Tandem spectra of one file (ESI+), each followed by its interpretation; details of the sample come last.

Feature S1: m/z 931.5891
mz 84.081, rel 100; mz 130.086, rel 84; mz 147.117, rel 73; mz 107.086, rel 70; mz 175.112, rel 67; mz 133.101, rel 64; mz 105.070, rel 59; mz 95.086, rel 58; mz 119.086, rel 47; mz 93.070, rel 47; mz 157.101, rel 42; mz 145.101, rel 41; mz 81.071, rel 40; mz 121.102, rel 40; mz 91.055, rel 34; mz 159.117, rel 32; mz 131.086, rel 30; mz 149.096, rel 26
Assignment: [M+NH4]+ of C51H79NO13, probably Rapamycin, COC1CC2CCC(C)C(O)(O2)C(=O)C(=O)N2CCCCC2C(=O)OC(C(C)CC2CCC(O)C(OC)C2)CC(=O)C(C)C=C(C)C(O)C(OC)C(=O)C(C)CC(C)C=CC=CC=C1C. Likely class: Peptidomimetics. Confidence 0.78. Observed at 625 s.
Peaks:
- 81.071 = C6H9+
- 84.081 = C5H10N+ tetrahydropyridinium (piperidine type)
- 91.055 = C7H7+
- 93.070 = C7H9+
- 95.086 = C7H11+
- 105.070 = C8H9+
- 107.086 = C8H11+
- 119.086 = C9H11+
- 121.102 = C9H13+
- 130.086 = C6H12NO2+
- 131.086 = C10H11+
- 133.101 = C10H13+
- 145.101 = C11H13+
- 147.117 = C11H15+
- 149.096 = C10H13O+
- 157.101 = C12H13+
- 159.117 = C12H15+
- 175.112 = C12H15O+
Ranked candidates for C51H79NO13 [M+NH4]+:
- 0.78 Rapamycin, COC1CC2CCC(C)C(O)(O2)C(=O)C(=O)N2CCCCC2C(=O)OC(C(C)CC2CCC(O)C(OC)C2)CC(=O)C(C)C=C(C)C(O)C(OC)C(=O)C(C)CC(C)C=CC=CC=C1C
- 0.04 Seco Rapamycin, COC(CC1CCC(C)C(O)(C(=O)C(=O)N2CCCCC2C(=O)O)O1)C(C)=CC=CC=CC(C)CC(C)C(=O)C(OC)C(O)C(C)=CC(C)C(=O)C=CC(C)CC1CCC(O)C(OC)C1
- 0.18 other

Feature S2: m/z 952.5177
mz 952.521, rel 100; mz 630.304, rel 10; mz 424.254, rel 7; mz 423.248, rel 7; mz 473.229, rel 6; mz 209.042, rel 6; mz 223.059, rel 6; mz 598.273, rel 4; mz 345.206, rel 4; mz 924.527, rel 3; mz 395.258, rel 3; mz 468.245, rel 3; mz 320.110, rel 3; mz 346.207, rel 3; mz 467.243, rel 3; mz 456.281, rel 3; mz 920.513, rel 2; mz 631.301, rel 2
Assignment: Best ion formula, uncertain: C51H79KNO13+. This scan alone may not settle the call. Confidence 0.84. Observed at 625 s.
Peaks:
- 320.110 = C11H23KNO7+
- 345.206 = C21H29O4+
- 346.207 = C23H31K+•
- 395.258 = C26H35O3+
- 424.254 = C19H38NO9+
- 456.281 = C20H42NO10+
- 467.243 = C28H35O6+
- 468.245 = C20H38NO11+
- 630.304 = C32H49KNO9+
- 631.301 = C33H45NO11+•
- 924.527 = C50H79KNO12+ loss of CO
- 952.521 = C51H79KNO13+ (precursor)

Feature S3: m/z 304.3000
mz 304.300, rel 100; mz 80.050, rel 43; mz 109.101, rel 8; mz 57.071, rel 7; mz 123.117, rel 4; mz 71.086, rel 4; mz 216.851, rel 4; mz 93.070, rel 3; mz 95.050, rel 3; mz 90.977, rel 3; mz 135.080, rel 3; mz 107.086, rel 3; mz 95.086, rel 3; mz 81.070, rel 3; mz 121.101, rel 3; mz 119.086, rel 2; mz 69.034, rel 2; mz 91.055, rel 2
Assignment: [M]+ of C21H38N; probably Cetylpyridinium, CCCCCCCCCCCCCCCC[n+]1ccccc1 or a near isomer. Likely class: Pyridines and derivatives. Confidence 0.82. Observed at 626 s.
Peaks:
- 57.071 = C4H9+
- 71.086 = C5H11+
- 80.050 = C5H6N+
- 81.070 = C6H9+
- 91.055 = C7H7+
- 93.070 = C7H9+
- 95.086 = C7H11+
- 107.086 = C8H11+ loss of C13H27N
- 109.101 = C8H13+ loss of C13H25N
- 119.086 = C9H11+ loss of C12H27N
- 121.101 = C9H13+ loss of C12H25N
- 123.117 = C9H15+ loss of C12H23N
- 304.300 = C21H38N+ (precursor)
Ranked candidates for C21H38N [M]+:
- 0.82 Cetylpyridinium, CCCCCCCCCCCCCCCC[n+]1ccccc1
- 0.18 other

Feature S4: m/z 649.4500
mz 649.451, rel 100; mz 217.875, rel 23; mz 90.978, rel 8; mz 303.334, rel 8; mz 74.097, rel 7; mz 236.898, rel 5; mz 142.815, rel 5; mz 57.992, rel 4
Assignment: The ion is C32H66NaO11+. This ion alone may not settle the call. Observed at 627 s.

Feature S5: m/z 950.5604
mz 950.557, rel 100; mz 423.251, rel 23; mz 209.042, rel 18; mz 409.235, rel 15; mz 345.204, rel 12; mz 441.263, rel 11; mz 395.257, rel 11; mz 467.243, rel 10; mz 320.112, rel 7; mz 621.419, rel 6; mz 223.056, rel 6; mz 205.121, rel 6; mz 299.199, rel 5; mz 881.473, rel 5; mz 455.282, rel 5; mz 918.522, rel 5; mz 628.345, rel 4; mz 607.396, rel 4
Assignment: Ion C52H81NNaO13+, likely [M+Na]+ of C52H81NO13; structure open. Confidence 0.96. Observed at 627 s.
Peaks:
- 205.121 = C11H18NaO2+
- 209.042 = C8H10NaO5+
- 299.199 = C18H28NaO2+
- 320.112 = C14H19NNaO6+
- 345.204 = C19H30NaO4+
- 395.257 = C24H36NaO3+
- 409.235 = C24H34NaO4+
- 423.251 = C25H36NaO4+
- 441.263 = C25H38NaO5+
- 455.282 = C31H37NO2+•
- 467.243 = C28H35O6+
- 607.396 = C36H56NaO6+
- 621.419 = C30H62NaO11+
- 628.345 = C33H51NNaO9+
- 950.557 = C52H81NNaO13+ (precursor)
Ranked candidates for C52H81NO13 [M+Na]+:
- 0.05 COC1CC2CCC(C)C(O)(O2)C(=O)C(=O)N2CCCCC2C(=O)OC(C(C)CC2CCC(O)C(OC)C2)CC(=O)C(C)C=C(C)C(OC)C(OC)C(=O)C(C)CC(C)C=CC=CC=C1C
- 0.04 COC1CC2CCC(C)C(O)(O2)C(=O)C(=O)N2CCCCC2C(=O)OC(C(C)CC2CCC(O)C(OC)C2)CC(=O)C(C)=CC(C)C(O)C(OC)C(=O)C(C)CCC(C)C=CC=CC=C1C
- 0.03 Homorapamycin B, CCC1C=CC=CC=C(C)C(OC)CC2CCC(C)C(O)(O2)C(=O)C(=O)N2CCCCC2C(=O)OC(C(C)CC2CCC(O)C(OC)C2)CC(=O)C(C)C=C(C)C(O)C(OC)C(=O)C(C)C1
- 0.88 other

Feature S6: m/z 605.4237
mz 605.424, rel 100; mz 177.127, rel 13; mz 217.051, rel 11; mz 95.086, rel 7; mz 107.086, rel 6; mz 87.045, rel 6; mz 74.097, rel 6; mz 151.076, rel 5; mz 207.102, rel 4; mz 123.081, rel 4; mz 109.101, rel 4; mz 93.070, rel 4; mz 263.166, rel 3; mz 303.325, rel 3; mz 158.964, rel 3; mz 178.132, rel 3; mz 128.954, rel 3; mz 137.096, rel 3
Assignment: [M+Na]+ of C30H62O10; probably Polidocanol, CCCCCCCCCCCCOCCOCCOCCOCCOCCOCCOCCOCCOCCO or a near isomer. This ion alone may not settle the call. Confidence 0.71. Observed at 627 s.
Peaks:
- 87.045 = C4H7O2+
- 93.070 = C7H9+
- 95.086 = C7H11+
- 107.086 = C8H11+
- 109.101 = C8H13+
- 123.081 = C8H11O+
- 137.096 = C9H13O+
- 151.076 = C9H11O2+
- 177.127 = C12H17O+
- 207.102 = C12H15O3+
- 605.424 = C30H62NaO10+ (precursor)

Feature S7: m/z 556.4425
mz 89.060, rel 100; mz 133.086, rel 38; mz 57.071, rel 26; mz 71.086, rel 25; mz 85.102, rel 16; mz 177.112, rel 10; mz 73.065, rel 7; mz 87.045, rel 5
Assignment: [M+NH4]+ of C28H58O9; probably Octaethylene glycol monododecyl ether, CCCCCCCCCCCCOCCOCCOCCOCCOCCOCCOCCOCCO or a near isomer. Likely class: Organooxygen compounds. Confidence 0.74. Observed at 627 s.
Peaks:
- 57.071 = C4H9+
- 71.086 = C5H11+
- 73.065 = C4H9O+
- 85.102 = C6H13+
- 87.045 = C4H7O2+
- 89.060 = C4H9O2+
- 133.086 = C6H13O3+
- 177.112 = C8H17O4+
Ranked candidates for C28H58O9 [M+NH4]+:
- 0.74 Octaethylene glycol monododecyl ether, CCCCCCCCCCCCOCCOCCOCCOCCOCCOCCOCCOCCO
- 0.26 other

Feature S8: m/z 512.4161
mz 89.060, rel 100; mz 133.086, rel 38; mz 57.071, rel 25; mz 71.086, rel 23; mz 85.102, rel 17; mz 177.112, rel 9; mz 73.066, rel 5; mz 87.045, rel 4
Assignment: Tentatively Dodecylheptaglycol, CCCCCCCCCCCCOCCOCCOCCOCCOCCOCCOCCO or a related isomer (C26H54O8, [M+NH4]+). Likely class: Organooxygen compounds. Confidence 0.54. Observed at 628 s.
Peaks:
- 57.071 = C4H9+
- 71.086 = C5H11+
- 73.066 = C4H9O+
- 85.102 = C6H13+
- 89.060 = C4H9O2+
- 133.086 = C6H13O3+
- 177.112 = C8H17O4+
Ranked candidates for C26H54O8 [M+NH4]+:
- 0.54 Dodecylheptaglycol, CCCCCCCCCCCCOCCOCCOCCOCCOCCOCCOCCO
- 0.46 other

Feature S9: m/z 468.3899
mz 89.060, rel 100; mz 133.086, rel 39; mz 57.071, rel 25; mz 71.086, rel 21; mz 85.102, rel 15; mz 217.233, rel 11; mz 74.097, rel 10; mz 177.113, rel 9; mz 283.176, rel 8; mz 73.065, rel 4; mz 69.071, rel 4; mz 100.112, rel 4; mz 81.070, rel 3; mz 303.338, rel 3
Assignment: Tentatively Hexaethylene glycol monododecyl ether, CCCCCCCCCCCCOCCOCCOCCOCCOCCOCCO or a related isomer (C24H50O7, [M+NH4]+). Likely class: Organooxygen compounds. Confidence 0.55. Observed at 631 s.
Peaks:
- 57.071 = C4H9+
- 71.086 = C5H11+
- 73.065 = C4H9O+
- 85.102 = C6H13+
- 283.176 = C12H27O7+ loss of C12H27N
Ranked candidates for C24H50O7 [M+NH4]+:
- 0.55 Hexaethylene glycol monododecyl ether, CCCCCCCCCCCCOCCOCCOCCOCCOCCOCCO
- 0.45 other

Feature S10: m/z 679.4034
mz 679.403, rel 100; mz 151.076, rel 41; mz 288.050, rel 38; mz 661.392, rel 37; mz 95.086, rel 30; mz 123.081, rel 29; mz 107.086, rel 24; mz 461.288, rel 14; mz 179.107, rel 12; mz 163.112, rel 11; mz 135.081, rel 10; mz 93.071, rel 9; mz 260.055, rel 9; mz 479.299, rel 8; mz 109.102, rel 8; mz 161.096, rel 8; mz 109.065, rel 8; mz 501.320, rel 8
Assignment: Ion C35H60NaO11+, likely [M+Na]+ of C35H60O11; structure open. This scan alone may not settle the call. Confidence 0.85. Observed at 631 s.
Peaks:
- 93.071 = C7H9+
- 95.086 = C7H11+
- 107.086 = C8H11+
- 109.065 = C7H9O+
- 109.102 = C8H13+
- 123.081 = C8H11O+
- 135.081 = C9H11O+
- 151.076 = C9H11O2+
- 161.096 = C11H13O+
- 163.112 = C11H15O+
- 179.107 = C11H15O2+
- 461.288 = C25H42NaO6+
- 479.299 = C25H44NaO7+
- 501.320 = C28H46NaO6+ loss of C7H14O5
- 661.392 = C35H58NaO10+ loss of H2O
- 679.403 = C35H60NaO11+ (precursor)
Ranked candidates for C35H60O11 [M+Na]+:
- 0.23 Monensin B, COC(C(C)C(=O)O)C(C)C1OC2(CCC(C)(C3CCC(C)(C4OC(C5OC(O)(CO)C(C)CC5C)CC4C)O3)O2)CC(O)C1C
- 0.77 other

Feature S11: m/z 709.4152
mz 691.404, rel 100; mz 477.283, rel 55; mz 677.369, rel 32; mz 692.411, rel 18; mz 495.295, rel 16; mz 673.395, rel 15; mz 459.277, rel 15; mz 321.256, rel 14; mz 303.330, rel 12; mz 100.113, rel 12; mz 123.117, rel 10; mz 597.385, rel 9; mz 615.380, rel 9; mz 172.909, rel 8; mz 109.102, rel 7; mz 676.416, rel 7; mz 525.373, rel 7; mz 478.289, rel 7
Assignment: Ion C36H62NaO12+, likely [M+Na]+ of C36H62O12; structure open. This scan alone may not settle the call. Confidence 0.75. Observed at 634 s.
Peaks:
- 109.102 = C8H13+
- 123.117 = C9H15+
- 477.283 = C25H42NaO7+
- 597.385 = C29H57O12+ loss of C7H5Na
- 691.404 = C36H60NaO11+ loss of H2O
- 692.411 = C36H61NaO11+•
Ranked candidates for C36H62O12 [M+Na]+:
- 0.08 CCC1(C2OC(C3OC(O)(CO)C(C)C(O)C3C)CC2C)CCC(C2(C)CCC3(CC(O)C(C)C(C(C)C(OC)C(C)C(=O)O)O3)O2)O1
- 0.03 CCC1(C2OC(C3OC(O)(CO)C(C)CC3C)CC2C)CCC(C2(CO)CCC3(CC(O)C(C)C(C(C)C(OC)C(C)C(=O)O)O3)O2)O1 (in silico)
- 0.89 other

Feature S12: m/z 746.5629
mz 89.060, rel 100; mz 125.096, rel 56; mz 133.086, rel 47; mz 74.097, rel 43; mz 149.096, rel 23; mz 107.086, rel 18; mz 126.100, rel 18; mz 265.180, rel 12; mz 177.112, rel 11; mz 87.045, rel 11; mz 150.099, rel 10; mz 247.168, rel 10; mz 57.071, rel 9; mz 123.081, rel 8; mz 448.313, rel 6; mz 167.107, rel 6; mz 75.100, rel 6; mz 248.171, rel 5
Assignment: Best ion formula, uncertain: C37H80NO13+. Confidence 0.50. Observed at 634 s.
Peaks:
- 57.071 = C4H9+
- 87.045 = C4H7O2+
- 89.060 = C4H9O2+
- 107.086 = C8H11+
- 123.081 = C8H11O+
- 125.096 = C8H13O+
- 133.086 = C6H13O3+
- 149.096 = C10H13O+
- 167.107 = C10H15O2+
- 177.112 = C8H17O4+
- 265.180 = C16H25O3+

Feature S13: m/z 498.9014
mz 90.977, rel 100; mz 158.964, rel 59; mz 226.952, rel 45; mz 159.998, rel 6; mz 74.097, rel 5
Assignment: Probably not a sample metabolite as such: salt cluster ion, C7H3O10F6Na6+. Confidence 0.96. Observed at 634 s.

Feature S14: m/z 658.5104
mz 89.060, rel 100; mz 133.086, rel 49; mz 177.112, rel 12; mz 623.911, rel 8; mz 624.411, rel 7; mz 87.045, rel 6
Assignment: Ion C33H72NO11+, likely [M+NH4]+ of C33H68O11; structure open. Likely class: Organooxygen compounds. Confidence 0.77. Observed at 635 s.
Peaks:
- 87.045 = C4H7O2+
- 89.060 = C4H9O2+
- 133.086 = C6H13O3+
- 177.112 = C8H17O4+
Ranked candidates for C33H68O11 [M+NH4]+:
- 0.23 C13-Alcohol-10-ethoxylate, CCCCCCCCCCCCCOCCOCCOCCOCCOCCOCCOCCOCCOCCOCCO
- 0.20 CCCCCCCCCCCC(C)OCCOCCOCCOCCOCCOCCOCCOCCOCCOCCO
- 0.05 CC(C)CCCCCCCCCCOCCOCCOCCOCCOCCOCCOCCOCCOCCOCCO
- 0.52 other

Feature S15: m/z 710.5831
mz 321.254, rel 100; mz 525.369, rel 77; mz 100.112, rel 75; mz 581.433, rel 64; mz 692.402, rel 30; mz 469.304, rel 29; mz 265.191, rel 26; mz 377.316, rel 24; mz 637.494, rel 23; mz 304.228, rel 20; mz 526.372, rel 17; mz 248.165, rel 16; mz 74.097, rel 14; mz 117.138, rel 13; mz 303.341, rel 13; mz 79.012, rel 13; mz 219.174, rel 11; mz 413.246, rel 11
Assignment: By mass alone: 117.138 C6H17N2+, 100.112 C6H14N+, 74.097 C4H12N+. Observed at 636 s.

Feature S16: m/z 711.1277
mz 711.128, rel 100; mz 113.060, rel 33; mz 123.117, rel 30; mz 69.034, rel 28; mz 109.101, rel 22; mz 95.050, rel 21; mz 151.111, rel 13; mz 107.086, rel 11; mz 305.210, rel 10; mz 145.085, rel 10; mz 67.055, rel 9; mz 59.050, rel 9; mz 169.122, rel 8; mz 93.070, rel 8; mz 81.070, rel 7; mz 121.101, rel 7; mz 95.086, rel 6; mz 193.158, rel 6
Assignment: By mass alone: 169.122 C10H17O2+, 123.117 C9H15+, 121.101 C9H13+, 113.060 C6H9O2+, 109.101 C8H13+, 107.086 C8H11+, 95.086 C7H11+, 95.050 C6H7O+, 93.070 C7H9+, 81.070 C6H9+, 67.055 C5H7+, 59.050 C3H7O+. Observed at 638 s.

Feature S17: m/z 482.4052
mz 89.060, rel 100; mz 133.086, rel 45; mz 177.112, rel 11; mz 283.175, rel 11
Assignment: Ion C25H56NO7+, likely [M+NH4]+ of C25H52O7; structure open. Likely class: Organooxygen compounds. Confidence 0.88. Observed at 638 s.
Peaks:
- 283.175 = C12H27O7+ loss of C13H29N
Ranked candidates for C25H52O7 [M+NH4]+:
- 0.27 CCCCCCCCCCCCCOCCOCCOCCOCCOCCOCCO
- 0.08 CCCCCCCCCCCC(C)OCCOCCOCCOCCOCCOCCO (in silico)
- 0.65 other

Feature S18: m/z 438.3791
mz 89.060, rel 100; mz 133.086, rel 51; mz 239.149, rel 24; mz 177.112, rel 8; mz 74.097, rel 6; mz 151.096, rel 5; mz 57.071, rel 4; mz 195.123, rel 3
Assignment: Ion C23H52NO6+, likely [M+NH4]+ of C23H48O6; structure open. Likely class: Organooxygen compounds. Confidence 0.89. Observed at 640 s.
Peaks:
- 151.096 = C6H15O4+
- 239.149 = C10H23O6+ loss of C13H29N
Ranked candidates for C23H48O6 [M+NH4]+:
- 0.20 2-[2-[2-[2-(2-tridecoxyethoxy)ethoxy]ethoxy]ethoxy]ethanol, CCCCCCCCCCCCCOCCOCCOCCOCCOCCO
- 0.11 CCCCCCCCCCCC(C)OCCOCCOCCOCCOCCO (in silico)
- 0.69 other

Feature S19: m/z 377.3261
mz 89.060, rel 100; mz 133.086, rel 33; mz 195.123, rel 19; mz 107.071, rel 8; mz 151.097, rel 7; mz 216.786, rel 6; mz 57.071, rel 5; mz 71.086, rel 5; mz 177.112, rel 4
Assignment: Tentatively 2-[2-[2-(2-tridecoxyethoxy)ethoxy]ethoxy]ethanol, CCCCCCCCCCCCCOCCOCCOCCOCCO or a related isomer (C21H44O5, [M+H]+). Likely class: Organooxygen compounds. Confidence 0.57. Observed at 641 s.
Peaks:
- 57.071 = C4H9+
- 71.086 = C5H11+
- 107.071 = C4H11O3+
- 151.097 = C6H15O4+
- 195.123 = C8H19O5+ loss of C13H26
Ranked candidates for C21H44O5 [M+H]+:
- 0.57 2-[2-[2-(2-tridecoxyethoxy)ethoxy]ethoxy]ethanol, CCCCCCCCCCCCCOCCOCCOCCOCCO
- 0.43 other

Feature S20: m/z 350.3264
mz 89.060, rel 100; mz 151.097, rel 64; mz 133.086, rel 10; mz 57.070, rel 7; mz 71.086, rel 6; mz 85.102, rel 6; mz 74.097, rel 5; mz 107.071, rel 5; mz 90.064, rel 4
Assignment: Tentatively 2-[2-(2-tridecoxyethoxy)ethoxy]ethanol, CCCCCCCCCCCCCOCCOCCOCCO or a related isomer (C19H40O4, [M+NH4]+). Likely class: Organooxygen compounds. Confidence 0.57. Observed at 641 s.
Peaks:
- 57.070 = C4H9+
- 71.086 = C5H11+
- 85.102 = C6H13+
- 107.071 = C4H11O3+
- 151.097 = C6H15O4+ loss of C13H29N
Ranked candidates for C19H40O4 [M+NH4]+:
- 0.57 2-[2-(2-tridecoxyethoxy)ethoxy]ethanol, CCCCCCCCCCCCCOCCOCCOCCO
- 0.07 2-[2-[2-(11-methyldodecoxy)ethoxy]ethoxy]ethanol, CC(C)CCCCCCCCCCOCCOCCOCCO
- 0.36 other

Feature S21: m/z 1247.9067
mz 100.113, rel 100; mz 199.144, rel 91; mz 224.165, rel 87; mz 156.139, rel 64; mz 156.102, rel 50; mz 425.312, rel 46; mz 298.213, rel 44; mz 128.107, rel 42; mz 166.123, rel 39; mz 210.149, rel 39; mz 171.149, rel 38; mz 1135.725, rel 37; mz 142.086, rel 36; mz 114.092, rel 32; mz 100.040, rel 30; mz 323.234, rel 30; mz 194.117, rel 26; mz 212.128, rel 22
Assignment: Ion C64H119N12O12+, likely [M+NH4]+ of C64H115N11O12; structure open. Likely class: Peptidomimetics. Confidence 0.98. Observed at 642 s.
Peaks:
- 100.040 = C4H6NO2+
- 100.113 = C6H14N+
- 114.092 = C6H12NO+
- 128.107 = C7H14NO+
- 142.086 = C7H12NO2+
- 156.102 = C8H14NO2+
- 156.139 = C9H18NO+
- 166.123 = C10H16NO+
- 171.149 = C9H19N2O+
- 194.117 = C11H16NO2+
- 199.144 = C10H19N2O2+
- 210.149 = C12H20NO2+
- 212.128 = C11H18NO3+
- 224.165 = C13H22NO2+
- 298.213 = C15H28N3O3+
- 323.234 = C18H31N2O3+
Ranked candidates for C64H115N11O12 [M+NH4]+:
- 0.19 CC=CCC(C)C(O)C1C(=O)NC(CC)C(=O)N(C)CC(=O)N(C)C(CC(C)C)C(=O)NC(C(C)C)C(=O)N(C)C(CC(C)C)C(=O)NC(C(C)C)C(=O)NC(C)C(=O)N(C)C(CC(C)C)C(=O)N(C)C(CC(C)C)C(=O)N(C)C(C(C)C)C(=O)N1C
- 0.03 CC=CCC(C)C(O)C1C(=O)NC(CCC)C(=O)N(C)CC(=O)N(C)C(CC(C)C)C(=O)NC(CC(C)C)C(=O)N(C)C(CC(C)C)C(=O)NC(C)C(=O)NC(C)C(=O)N(C)C(CC(C)C)C(=O)N(C)C(CC(C)C)C(=O)N(C)C(C(C)C)C(=O)N1C
- 0.78 other

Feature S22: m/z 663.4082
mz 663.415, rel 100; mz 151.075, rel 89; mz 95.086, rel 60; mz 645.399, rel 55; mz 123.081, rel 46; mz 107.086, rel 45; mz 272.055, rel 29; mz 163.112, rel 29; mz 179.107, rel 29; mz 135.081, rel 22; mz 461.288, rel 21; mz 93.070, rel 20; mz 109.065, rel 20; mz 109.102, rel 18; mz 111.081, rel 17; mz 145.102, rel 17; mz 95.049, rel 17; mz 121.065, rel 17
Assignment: Losses from the precursor: H2O to 645.399. By mass alone: 163.112 C11H15O+, 145.102 C11H13+, 135.081 C9H11O+, 123.081 C8H11O+, 121.065 C8H9O+, 111.081 C7H11O+, 109.102 C8H13+, 109.065 C7H9O+, 107.086 C8H11+, 95.086 C7H11+, 95.049 C6H7O+, 93.070 C7H9+. Observed at 644 s.

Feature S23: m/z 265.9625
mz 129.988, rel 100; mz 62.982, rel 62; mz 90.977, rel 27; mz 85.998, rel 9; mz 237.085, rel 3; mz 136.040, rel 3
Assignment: Reads as inorganic or metal-containing ion. Confidence 0.80. Observed at 645 s.

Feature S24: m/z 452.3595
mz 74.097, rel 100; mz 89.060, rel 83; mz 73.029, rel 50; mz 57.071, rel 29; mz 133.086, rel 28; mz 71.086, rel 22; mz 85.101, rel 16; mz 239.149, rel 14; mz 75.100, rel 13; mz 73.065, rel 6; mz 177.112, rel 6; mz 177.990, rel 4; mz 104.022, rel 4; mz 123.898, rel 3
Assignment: Best ion formula, uncertain: C23H50NO7+. Confidence 0.53. Observed at 647 s.
Peaks:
- 57.071 = C4H9+
- 71.086 = C5H11+
- 73.029 = C3H5O2+
- 73.065 = C4H9O+
- 85.101 = C6H13+
- 89.060 = C4H9O2+
- 133.086 = C6H13O3+
- 177.112 = C8H17O4+
- 239.149 = C10H23O6+

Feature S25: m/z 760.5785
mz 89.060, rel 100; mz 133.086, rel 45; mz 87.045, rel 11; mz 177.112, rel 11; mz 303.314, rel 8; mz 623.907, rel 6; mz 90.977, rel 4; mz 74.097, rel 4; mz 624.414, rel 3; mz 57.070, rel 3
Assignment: Tentatively CCCCCCCCCCCCCCOCCOCCOCCOCCOCCOCCOCCOCCOCCOCCOCCOCCO or a related isomer (C38H78O13, [M+NH4]+). Likely class: Organooxygen compounds. Confidence 0.63. Observed at 648 s.
Peaks:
- 87.045 = C4H7O2+
- 89.060 = C4H9O2+
- 133.086 = C6H13O3+
- 177.112 = C8H17O4+
Ranked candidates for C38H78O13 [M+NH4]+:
- 0.63 CCCCCCCCCCCCCCOCCOCCOCCOCCOCCOCCOCCOCCOCCOCCOCCOCCO
- 0.37 other

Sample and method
Instrument: Q Exactive HF
Preparation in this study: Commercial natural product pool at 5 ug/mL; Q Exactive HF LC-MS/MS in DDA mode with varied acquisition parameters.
This injection: material: commercial natural products pool; dose: 5 ug/mL; method: DDA, isolation window setting 2
Title: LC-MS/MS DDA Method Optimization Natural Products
Tags: Natural compounds, Parameters, DDA
MassIVE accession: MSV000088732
